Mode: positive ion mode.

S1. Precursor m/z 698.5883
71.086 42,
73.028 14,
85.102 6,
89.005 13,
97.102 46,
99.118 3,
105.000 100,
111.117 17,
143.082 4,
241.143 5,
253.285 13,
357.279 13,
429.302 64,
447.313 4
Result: By mass alone: 111.117 C8H15+, 97.102 C7H13+, 85.102 C6H13+, 73.028 C3H5O2+, 71.086 C5H11+. Observed at 676 s.

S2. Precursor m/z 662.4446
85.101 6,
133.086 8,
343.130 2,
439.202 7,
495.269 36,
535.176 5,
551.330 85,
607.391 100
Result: By mass alone: 133.086 C6H13O3+, 85.101 C6H13+. Observed at 634 s.

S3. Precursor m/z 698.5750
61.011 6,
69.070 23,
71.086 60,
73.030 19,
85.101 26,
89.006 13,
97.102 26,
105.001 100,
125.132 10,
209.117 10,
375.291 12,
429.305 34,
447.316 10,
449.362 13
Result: By mass alone: 125.132 C9H17+, 97.102 C7H13+, 85.101 C6H13+, 71.086 C5H11+, 69.070 C5H9+. Observed at 637 s.

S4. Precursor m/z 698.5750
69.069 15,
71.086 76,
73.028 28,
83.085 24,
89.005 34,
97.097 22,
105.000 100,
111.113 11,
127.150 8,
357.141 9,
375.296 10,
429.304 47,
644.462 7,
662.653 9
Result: By mass alone: 83.085 C6H11+, 73.028 C3H5O2+, 71.086 C5H11+, 69.069 C5H9+. Observed at 617 s.

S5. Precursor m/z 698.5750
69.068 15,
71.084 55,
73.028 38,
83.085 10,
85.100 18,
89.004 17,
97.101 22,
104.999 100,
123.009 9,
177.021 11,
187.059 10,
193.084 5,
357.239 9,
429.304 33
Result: By mass alone: 97.101 C7H13+, 85.100 C6H13+, 83.085 C6H11+, 73.028 C3H5O2+. Observed at 584 s.

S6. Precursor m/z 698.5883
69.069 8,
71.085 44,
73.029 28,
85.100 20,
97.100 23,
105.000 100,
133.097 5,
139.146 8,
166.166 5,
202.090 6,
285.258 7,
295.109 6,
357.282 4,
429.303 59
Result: By mass alone: 73.029 C3H5O2+, 71.085 C5H11+, 69.069 C5H9+. Observed at 600 s.

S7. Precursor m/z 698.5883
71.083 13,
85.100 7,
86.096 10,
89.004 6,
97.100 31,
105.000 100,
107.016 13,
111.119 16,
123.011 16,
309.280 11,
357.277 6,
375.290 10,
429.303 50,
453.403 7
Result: By mass alone: 86.096 C5H12N+, 85.100 C6H13+. Observed at 564 s.

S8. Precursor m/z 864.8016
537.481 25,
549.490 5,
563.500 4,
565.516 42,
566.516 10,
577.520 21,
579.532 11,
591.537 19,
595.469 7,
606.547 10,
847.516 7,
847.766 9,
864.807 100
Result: Ion formula probably C54H104NO6+. What was isolated is the M+2 isotope of that ion. Observed at 486 s.

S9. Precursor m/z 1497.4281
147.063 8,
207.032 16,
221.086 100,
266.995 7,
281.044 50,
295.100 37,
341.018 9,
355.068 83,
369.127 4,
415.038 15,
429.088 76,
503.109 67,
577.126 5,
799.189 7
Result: Reads as siloxane background ion. Observed at 468 s.

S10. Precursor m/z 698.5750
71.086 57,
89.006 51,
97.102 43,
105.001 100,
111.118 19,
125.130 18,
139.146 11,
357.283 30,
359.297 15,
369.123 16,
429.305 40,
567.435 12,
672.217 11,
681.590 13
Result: By mass alone: 97.102 C7H13+, 71.086 C5H11+. Observed at 637 s.

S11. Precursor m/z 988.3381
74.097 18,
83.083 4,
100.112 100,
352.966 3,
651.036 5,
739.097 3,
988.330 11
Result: By mass alone: 100.112 C6H14N+, 74.097 C4H12N+. Observed at 429 s.

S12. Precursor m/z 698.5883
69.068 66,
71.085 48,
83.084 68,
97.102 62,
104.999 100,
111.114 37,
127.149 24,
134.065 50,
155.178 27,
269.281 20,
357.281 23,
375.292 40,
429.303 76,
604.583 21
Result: By mass alone: 127.149 C9H19+, 97.102 C7H13+, 71.085 C5H11+. Observed at 565 s.

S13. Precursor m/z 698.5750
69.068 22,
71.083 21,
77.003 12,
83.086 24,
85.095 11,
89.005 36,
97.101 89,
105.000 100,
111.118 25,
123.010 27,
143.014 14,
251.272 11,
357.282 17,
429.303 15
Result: By mass alone: 111.118 C8H15+, 97.101 C7H13+, 83.086 C6H11+. Observed at 562 s.

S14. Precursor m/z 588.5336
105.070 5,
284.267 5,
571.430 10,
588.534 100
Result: Ion formula probably C36H71NNaO3+. Another ion of the same compound would help confirm this. Observed at 409 s.

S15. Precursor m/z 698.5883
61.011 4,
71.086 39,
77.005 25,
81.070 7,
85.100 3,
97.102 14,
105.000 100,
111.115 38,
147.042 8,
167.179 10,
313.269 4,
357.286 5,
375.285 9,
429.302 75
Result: By mass alone: 167.179 C12H23+, 97.102 C7H13+, 81.070 C6H9+, 71.086 C5H11+. Observed at 544 s.

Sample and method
Instrument: 6560 Q-TOF LC/MS
Study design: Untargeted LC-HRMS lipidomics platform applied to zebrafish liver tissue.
Run details: run type: pooled QC
Study: Lipidomics of zebrafish liver tissues
MassIVE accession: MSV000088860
